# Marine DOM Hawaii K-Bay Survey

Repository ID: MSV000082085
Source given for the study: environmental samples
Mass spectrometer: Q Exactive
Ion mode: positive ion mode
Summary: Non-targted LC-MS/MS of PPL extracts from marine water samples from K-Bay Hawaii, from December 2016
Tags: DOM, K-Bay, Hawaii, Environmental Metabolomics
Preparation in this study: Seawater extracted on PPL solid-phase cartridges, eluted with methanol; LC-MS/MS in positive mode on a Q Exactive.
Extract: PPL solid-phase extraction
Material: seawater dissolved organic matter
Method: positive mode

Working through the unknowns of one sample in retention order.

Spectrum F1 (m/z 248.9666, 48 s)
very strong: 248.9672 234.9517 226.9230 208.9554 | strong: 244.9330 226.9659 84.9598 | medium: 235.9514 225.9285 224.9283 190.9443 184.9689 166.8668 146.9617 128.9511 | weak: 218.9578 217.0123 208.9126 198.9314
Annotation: Reads as inorganic or metal-containing ion.

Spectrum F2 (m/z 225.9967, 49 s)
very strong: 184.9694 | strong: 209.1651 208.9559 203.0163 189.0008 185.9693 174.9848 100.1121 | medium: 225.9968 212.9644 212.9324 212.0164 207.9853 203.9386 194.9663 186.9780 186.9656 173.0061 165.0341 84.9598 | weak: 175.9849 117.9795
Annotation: Reads as inorganic or metal-containing ion.

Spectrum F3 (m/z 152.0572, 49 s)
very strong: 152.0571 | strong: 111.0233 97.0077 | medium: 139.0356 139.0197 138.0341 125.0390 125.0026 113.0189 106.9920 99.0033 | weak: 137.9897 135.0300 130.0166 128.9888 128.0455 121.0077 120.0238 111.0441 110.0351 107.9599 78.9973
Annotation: Ion formula probably C5H6N5O+.

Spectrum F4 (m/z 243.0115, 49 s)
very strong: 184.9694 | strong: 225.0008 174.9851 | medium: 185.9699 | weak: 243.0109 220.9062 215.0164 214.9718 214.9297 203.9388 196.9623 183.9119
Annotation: Reads as inorganic or metal-containing ion.

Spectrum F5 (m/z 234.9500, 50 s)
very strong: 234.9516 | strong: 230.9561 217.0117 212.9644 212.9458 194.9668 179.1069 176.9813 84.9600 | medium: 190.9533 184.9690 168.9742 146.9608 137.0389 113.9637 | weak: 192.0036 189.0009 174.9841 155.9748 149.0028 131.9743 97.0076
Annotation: Reads as inorganic or metal-containing ion.

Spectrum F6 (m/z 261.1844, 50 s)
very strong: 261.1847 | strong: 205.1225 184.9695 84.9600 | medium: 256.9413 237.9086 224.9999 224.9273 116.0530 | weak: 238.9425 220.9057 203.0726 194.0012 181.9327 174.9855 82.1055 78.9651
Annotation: Ion formula probably C17H25O2+. A better scan would help confirm this.

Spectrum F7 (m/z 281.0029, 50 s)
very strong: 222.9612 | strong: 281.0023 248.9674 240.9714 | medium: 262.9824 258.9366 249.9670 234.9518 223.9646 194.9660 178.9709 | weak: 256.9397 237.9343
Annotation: Reads as inorganic or metal-containing ion.

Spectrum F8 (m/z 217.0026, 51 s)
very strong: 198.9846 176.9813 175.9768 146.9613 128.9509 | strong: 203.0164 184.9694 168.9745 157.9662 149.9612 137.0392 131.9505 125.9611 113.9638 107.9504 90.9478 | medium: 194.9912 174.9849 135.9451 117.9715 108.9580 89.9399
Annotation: Reads as inorganic or metal-containing ion.
